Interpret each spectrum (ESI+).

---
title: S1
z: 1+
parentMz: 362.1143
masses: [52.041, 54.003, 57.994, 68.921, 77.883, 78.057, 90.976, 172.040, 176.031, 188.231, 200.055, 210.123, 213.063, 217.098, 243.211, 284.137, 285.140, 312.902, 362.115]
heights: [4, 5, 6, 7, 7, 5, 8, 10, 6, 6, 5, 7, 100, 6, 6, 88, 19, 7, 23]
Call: [M+Na]+ of C15H21N3O4S; best candidate, uncertain: CC1(C)SC(CNC(=O)C(N)c2ccc(O)cc2)NC1C(=O)O. Class: Carboxylic acids and derivatives. This ion alone may not settle the call. It comes off at 0.6 min.
Fragment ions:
  m/z 172.040 C5H11NNaO2S+
  m/z 176.031 C7H7NNaO3+
  m/z 210.123 C10H16N3O2+
  m/z 213.063 C10H10N2NaO2+
  m/z 284.137 C14H19N3NaO2+ (loss of CH2O2S)
  m/z 362.115 C15H21N3NaO4S+ precursor

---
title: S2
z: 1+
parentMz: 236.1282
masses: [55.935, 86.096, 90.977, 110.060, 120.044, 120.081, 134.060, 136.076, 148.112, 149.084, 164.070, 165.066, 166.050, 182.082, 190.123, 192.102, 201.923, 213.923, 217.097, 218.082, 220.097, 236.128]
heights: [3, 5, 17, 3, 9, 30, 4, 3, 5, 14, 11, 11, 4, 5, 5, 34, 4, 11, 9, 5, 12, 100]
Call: Likely formula C13H17NO3 ([M+H]+, ion C13H18NO3+). It comes off at 0.6 min.
Fragment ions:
  m/z 86.096 C5H12N+
  m/z 110.060 C6H8NO+
  m/z 120.044 C7H6NO+
  m/z 120.081 C8H10N+
  m/z 134.060 C8H8NO+
  m/z 136.076 C8H10NO+
  m/z 148.112 C10H14N+ (loss of C3H4O3)
  m/z 149.084 C9H11NO+•
  m/z 164.070 C9H10NO2+ (loss of C4H8O)
  m/z 166.050 C8H8NO3+ (loss of C5H10)
  m/z 182.082 C9H12NO3+ (loss of C4H6)
  m/z 190.123 C12H16NO+ (loss of CH2O2)
  m/z 192.102 C11H14NO2+ (loss of C2H4O)
  m/z 220.097 C12H14NO3+ (loss of CH4)
  m/z 236.128 C13H18NO3+ precursor

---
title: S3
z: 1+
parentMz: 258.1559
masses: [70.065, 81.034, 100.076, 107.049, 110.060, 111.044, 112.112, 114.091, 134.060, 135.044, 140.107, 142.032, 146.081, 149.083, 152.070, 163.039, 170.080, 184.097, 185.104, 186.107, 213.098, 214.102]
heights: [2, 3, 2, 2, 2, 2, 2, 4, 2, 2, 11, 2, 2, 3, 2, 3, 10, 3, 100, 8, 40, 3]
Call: Losses from the precursor: C2H7N to 213.098. It comes off at 0.7 min.

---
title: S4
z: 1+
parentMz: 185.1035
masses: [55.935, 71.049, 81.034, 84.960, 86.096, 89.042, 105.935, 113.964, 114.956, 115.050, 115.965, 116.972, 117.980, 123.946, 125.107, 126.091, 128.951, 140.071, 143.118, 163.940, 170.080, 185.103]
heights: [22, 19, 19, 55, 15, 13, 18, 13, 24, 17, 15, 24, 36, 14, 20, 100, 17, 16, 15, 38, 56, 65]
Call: Ion formula probably C7H13N4O2+. Possibly formed in the source. It comes off at 0.7 min.

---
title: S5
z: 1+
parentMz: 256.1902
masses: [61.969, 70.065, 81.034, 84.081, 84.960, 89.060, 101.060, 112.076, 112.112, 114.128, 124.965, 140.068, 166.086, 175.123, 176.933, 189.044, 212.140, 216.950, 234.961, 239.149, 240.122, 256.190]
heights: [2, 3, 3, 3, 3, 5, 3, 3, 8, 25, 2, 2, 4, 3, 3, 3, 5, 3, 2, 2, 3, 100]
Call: Likely formula C14H25NO3 ([M+H]+, ion C14H26NO3+). It comes off at 0.8 min.
Structure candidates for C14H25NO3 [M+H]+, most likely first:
  2-[butyl(cyclopropyl)carbamoyl]-3,3-dimethylbutanoic acid, CCCCN(C(=O)C(C(=O)O)C(C)(C)C)C1CC1, p=0.08
  CC(C)CN(C(=O)C(C(=O)O)C(C)(C)C)C1CC1, p=0.03
  something else, p=0.89
Fragment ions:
  m/z 70.065 C4H8N+
  m/z 81.034 C5H5O+
  m/z 84.081 C5H10N+
  m/z 101.060 C5H9O2+
  m/z 112.076 C6H10NO+
  m/z 112.112 C7H14N+
  m/z 114.128 C7H16N+
  m/z 256.190 C14H26NO3+ precursor

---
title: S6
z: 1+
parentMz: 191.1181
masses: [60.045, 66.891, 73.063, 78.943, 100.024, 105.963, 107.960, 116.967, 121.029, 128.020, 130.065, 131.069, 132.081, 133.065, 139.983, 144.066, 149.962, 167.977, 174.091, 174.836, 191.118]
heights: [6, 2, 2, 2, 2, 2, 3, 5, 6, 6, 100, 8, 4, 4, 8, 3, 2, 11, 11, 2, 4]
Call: Ion formula probably C11H15N2O+. This ion alone may not settle the call. It comes off at 1.3 min.
Fragment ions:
  m/z 60.045 C2H6NO+
  m/z 130.065 C9H8N+ (loss of C2H7NO)
  m/z 132.081 C9H10N+ (loss of C2H5NO)
  m/z 133.065 C9H9O+ (loss of C2H6N2)
  m/z 174.091 C11H12NO+ (loss of NH3)
  m/z 191.118 C11H15N2O+ precursor

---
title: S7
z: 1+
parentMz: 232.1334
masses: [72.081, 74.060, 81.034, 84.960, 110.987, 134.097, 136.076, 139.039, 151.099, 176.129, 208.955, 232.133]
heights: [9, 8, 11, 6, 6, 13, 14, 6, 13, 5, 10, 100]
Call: Likely formula C14H17NO2 ([M+H]+, ion C14H18NO2+). It comes off at 1.3 min.
Fragment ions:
  m/z 72.081 C4H10N+
  m/z 74.060 C3H8NO+
  m/z 81.034 C5H5O+
  m/z 134.097 C9H12N+ (loss of C5H6O2)
  m/z 136.076 C8H10NO+ (loss of C6H8O)
  m/z 151.099 C9H13NO+•
  m/z 232.133 C14H18NO2+ precursor

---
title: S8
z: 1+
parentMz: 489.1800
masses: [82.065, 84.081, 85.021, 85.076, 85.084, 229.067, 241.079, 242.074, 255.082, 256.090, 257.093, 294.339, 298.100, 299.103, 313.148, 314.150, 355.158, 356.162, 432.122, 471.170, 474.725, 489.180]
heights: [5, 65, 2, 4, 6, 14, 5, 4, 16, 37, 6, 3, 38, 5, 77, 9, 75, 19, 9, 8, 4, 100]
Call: [M+H]+ of C23H28N4O6S, probably Cc1cc2c(s1)N(C1OC(C(=O)O)C(O)C(O)C1O)c1ccccc1N=C2N1CCN(C)CC1. Class: Benzodiazepines. It comes off at 1.5 min.
Structure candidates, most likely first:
  Cc1cc2c(s1)N(C1OC(C(=O)O)C(O)C(O)C1O)c1ccccc1N=C2N1CCN(C)CC1 as [M+H]+, p=0.71
  Cc1cc2c(s1)Nc1ccccc1N=C2N1CC[N+](C)(C2OC(C(=O)O)C(O)C(O)C2O)CC1 as [M]+, p=0.04
  something else, p=0.25
Fragment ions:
  m/z 82.065 C5H8N+
  m/z 84.081 C5H10N+
  m/z 85.076 C4H9N2+
  m/z 229.067 C12H11N3S+•
  m/z 241.079 C14H13N2S+
  m/z 242.074 C13H12N3S+
  m/z 255.082 C14H13N3S+•
  m/z 256.090 C14H14N3S+
  m/z 298.100 C16H16N3OS+
  m/z 313.148 C17H21N4S+ (piece *N1c2ccccc2N=C(N2CCN(C)CC2)c2cc(C)sc21)
  m/z 432.122 C20H22N3O6S+ (loss of C3H7N)
  m/z 471.170 C23H27N4O5S+ (loss of H2O)
  m/z 489.180 C23H29N4O6S+ precursor

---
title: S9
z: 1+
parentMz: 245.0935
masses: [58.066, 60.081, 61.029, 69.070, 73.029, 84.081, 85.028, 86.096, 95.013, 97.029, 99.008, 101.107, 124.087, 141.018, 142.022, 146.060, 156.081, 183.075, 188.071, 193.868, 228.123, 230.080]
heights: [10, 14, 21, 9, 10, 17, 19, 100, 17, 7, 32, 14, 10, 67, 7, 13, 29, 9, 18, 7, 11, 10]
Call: Fragments with one fitting formula: 156.081 C11H10N+, 124.087 C6H10N3+, 101.107 C5H13N2+, 99.008 C4H3O3+, 97.029 C5H5O2+, 95.013 C5H3O2+, 86.096 C5H12N+, 85.028 C4H5O2+, 73.029 C3H5O2+, 69.070 C5H9+, 61.029 C2H5O2+, 60.081 C3H10N+, 58.066 C3H8N+. Often a marker: 86.096 (leucine or isoleucine immonium), 85.028 (the acylcarnitine marker); isomers are possible. It comes off at 1.7 min.

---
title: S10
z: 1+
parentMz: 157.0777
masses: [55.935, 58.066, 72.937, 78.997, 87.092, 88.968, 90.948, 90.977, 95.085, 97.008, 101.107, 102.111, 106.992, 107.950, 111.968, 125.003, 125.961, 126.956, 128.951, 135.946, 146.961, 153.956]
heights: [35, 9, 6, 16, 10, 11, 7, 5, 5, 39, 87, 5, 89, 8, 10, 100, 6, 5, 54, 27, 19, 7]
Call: Unassigned. It comes off at 1.8 min.

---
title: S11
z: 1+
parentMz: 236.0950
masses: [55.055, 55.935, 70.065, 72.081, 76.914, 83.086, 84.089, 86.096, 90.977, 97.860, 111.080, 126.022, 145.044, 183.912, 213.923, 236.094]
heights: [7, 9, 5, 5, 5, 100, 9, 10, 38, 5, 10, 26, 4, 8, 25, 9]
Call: Likely formula C9H17NO4S ([M+H]+, ion C9H18NO4S+). It comes off at 1.9 min.
Structure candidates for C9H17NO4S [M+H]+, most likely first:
  2-(cyclohexanecarbonylamino)ethanesulfonic acid, O=C(NCCS(=O)(=O)O)C1CCCCC1 (in silico), p=0.15
  something else, p=0.85
Fragment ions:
  m/z 55.055 C4H7+
  m/z 70.065 C4H8N+
  m/z 72.081 C4H10N+
  m/z 83.086 C6H11+
  m/z 86.096 C5H12N+
  m/z 111.080 C7H11O+
  m/z 126.022 C2H8NO3S+
  m/z 236.094 C9H18NO4S+ precursor

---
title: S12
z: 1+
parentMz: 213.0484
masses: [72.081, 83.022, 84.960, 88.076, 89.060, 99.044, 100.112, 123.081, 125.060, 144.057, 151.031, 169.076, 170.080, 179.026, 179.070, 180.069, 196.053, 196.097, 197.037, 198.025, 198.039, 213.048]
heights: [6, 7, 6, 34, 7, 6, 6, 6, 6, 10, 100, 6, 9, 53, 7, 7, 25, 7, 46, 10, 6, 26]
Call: Fragments with one fitting formula: 89.060 C4H9O2+, 88.076 C4H10NO+. It comes off at 1.9 min.

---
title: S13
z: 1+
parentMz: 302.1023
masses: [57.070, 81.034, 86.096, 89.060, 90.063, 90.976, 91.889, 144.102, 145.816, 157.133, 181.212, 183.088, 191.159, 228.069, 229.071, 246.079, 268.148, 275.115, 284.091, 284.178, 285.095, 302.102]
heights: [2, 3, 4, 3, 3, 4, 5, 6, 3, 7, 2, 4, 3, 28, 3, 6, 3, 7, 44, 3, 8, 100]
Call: Ion formula probably C16H16NO5+. This scan alone may not settle the call. It comes off at 2.0 min.

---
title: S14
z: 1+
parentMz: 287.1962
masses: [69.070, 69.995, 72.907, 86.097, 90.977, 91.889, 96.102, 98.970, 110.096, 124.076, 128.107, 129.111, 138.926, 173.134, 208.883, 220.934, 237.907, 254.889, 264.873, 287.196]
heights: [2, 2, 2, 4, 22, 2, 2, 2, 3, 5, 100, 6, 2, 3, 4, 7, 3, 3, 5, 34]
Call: Ion formula probably C14H27N2O4+. This ion alone may not settle the call. It comes off at 2.0 min.
Fragment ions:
  m/z 86.097 C5H12N+
  m/z 124.076 C7H10NO+
  m/z 128.107 C7H14NO+
  m/z 287.196 C14H27N2O4+ precursor

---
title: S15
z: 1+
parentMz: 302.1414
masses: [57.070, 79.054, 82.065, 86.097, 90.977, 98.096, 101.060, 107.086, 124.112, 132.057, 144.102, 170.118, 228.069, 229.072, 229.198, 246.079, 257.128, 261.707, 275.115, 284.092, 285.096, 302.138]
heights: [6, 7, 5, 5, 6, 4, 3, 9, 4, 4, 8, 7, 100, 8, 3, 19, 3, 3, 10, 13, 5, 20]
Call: Tentatively Sulfonterol, CC(C)(C)NCC(O)c1ccc(O)c(CS(C)(=O)=O)c1 or a related isomer (C14H23NO4S, [M+H]+). It comes off at 2.0 min.
Structure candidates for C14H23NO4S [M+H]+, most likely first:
  Sulfonterol, CC(C)(C)NCC(O)c1ccc(O)c(CS(C)(=O)=O)c1, p=0.45
  CC(NC(C)(C)C)C(O)c1ccc(O)c(S(C)(=O)=O)c1 (in silico), p=0.06
  something else, p=0.49
Fragment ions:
  m/z 57.070 C4H9+
  m/z 79.054 C6H7+
  m/z 82.065 C5H8N+
  m/z 86.097 C5H12N+
  m/z 107.086 C8H11+
  m/z 144.102 C7H14NO2+
  m/z 170.118 C9H16NO2+
  m/z 228.069 C10H14NO3S+ (loss of C4H10O)
  m/z 246.079 C10H16NO4S+ (loss of C4H8)

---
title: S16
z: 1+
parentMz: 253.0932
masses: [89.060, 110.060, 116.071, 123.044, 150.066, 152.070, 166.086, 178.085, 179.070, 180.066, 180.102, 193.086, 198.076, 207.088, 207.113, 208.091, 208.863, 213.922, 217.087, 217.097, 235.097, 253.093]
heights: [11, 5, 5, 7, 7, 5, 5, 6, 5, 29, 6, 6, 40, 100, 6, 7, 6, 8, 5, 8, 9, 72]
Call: Ion formula probably C10H13N4O4+. It comes off at 2.0 min.
Fragment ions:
  m/z 89.060 C4H9O2+
  m/z 110.060 C6H8NO+
  m/z 116.071 C5H10NO2+
  m/z 123.044 C7H7O2+
  m/z 150.066 C7H8N3O+
  m/z 152.070 C8H10NO2+
  m/z 166.086 C9H12NO2+ (loss of CHN3O2)
  m/z 180.066 C9H10NO3+ (loss of CH3N3O)
  m/z 198.076 C9H12NO4+ (loss of CHN3)
  m/z 207.088 C9H11N4O2+ (loss of CH2O2)
  m/z 253.093 C10H13N4O4+ precursor

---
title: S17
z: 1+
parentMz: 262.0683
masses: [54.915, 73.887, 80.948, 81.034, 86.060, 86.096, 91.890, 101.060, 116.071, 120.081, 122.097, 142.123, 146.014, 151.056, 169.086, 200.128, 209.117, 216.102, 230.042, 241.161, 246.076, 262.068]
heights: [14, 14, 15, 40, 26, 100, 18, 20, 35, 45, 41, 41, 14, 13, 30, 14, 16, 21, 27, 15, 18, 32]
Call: Losses from the precursor: CH4O to 230.042. Fragments with one fitting formula: 169.086 C9H13O3+, 122.097 C8H12N+, 120.081 C8H10N+, 116.071 C5H10NO2+, 101.060 C5H9O2+, 86.060 C4H8NO+, 81.034 C5H5O+. Often a marker: 120.081 (phenylalanine immonium); isomers are possible. Tentative formulas, best first: C8H17KNO6+ (61% of fragment height). It comes off at 2.0 min.

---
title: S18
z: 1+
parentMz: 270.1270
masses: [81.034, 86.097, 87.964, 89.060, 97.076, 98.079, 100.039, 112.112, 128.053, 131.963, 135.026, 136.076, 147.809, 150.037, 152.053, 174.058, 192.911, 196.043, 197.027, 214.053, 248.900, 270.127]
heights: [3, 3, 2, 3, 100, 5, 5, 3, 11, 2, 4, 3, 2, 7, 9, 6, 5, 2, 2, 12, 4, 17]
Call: Fragments with one fitting formula: 97.076 C5H9N2+. Tentative formulas, best first: C12H20N3O2S+ (68% of fragment height). It comes off at 2.1 min.

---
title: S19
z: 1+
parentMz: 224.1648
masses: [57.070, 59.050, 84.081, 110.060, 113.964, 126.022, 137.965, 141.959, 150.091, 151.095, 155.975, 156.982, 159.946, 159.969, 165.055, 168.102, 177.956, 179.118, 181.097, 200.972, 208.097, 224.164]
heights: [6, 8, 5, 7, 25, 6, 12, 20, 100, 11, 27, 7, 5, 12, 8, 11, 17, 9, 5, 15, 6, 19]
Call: Likely formula C13H21NO2 ([M+H]+, ion C13H22NO2+). It comes off at 2.1 min.

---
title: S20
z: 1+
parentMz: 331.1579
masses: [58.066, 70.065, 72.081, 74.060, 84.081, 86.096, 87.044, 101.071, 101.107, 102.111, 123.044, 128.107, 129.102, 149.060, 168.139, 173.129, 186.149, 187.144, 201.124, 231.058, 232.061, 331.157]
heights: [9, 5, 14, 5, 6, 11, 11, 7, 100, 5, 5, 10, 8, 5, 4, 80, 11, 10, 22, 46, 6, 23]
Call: Ion formula probably C17H23N4OS+. This ion alone may not settle the call. It comes off at 2.1 min.
Fragment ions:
  m/z 58.066 C3H8N+
  m/z 70.065 C4H8N+
  m/z 72.081 C4H10N+
  m/z 74.060 C3H8NO+
  m/z 84.081 C5H10N+
  m/z 86.096 C5H12N+
  m/z 101.071 C4H9N2O+
  m/z 101.107 C5H13N2+
  m/z 128.107 C7H14NO+
  m/z 129.102 C6H13N2O+
  m/z 168.139 C10H18NO+
  m/z 231.058 C12H11N2OS+
  m/z 331.157 C17H23N4OS+ precursor

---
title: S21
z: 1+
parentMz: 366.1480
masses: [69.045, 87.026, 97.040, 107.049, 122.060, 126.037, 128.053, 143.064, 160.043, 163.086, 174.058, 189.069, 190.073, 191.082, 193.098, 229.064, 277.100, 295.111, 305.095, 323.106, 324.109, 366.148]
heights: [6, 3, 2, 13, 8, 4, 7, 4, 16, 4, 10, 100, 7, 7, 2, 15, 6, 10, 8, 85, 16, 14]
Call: Tentative formulas, best first: C17H24N3O4S+ (90% of fragment height). If right, neutral C17H23N3O4S, [M+H]+. If C17H24N3O4S+: assigned ions: 323.106 C15H19N2O4S+, 305.095 C15H17N2O3S+, 295.111 C14H19N2O3S+, 277.100 C14H17N2O2S+, 229.064 C9H13N2O3S+, 191.082 C10H11N2O2+, 174.058 C7H12NO2S+, 163.086 C9H11N2O+, 160.043 C6H10NO2S+, 143.064 C6H11N2S+, 128.053 C6H10NS+, 126.037 C6H8NS+, 122.060 C7H8NO+, 107.049 C7H7O+, 69.045 C3H5N2+. It comes off at 2.1 min.

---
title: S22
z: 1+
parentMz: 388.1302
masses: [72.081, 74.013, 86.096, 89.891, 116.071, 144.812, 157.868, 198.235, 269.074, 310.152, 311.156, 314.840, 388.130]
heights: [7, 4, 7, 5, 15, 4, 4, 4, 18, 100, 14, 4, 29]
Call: Fragments with one fitting formula: 116.071 C5H10NO2+, 86.096 C5H12N+, 72.081 C4H10N+. It comes off at 2.1 min.

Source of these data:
Organism: Homo sapiens
Acquired on: Q Exactive
Sample: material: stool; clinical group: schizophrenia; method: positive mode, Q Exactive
Data set: Schizophrenia and aging study
Keywords: Metabolomics, Stool, LC/MS
MassIVE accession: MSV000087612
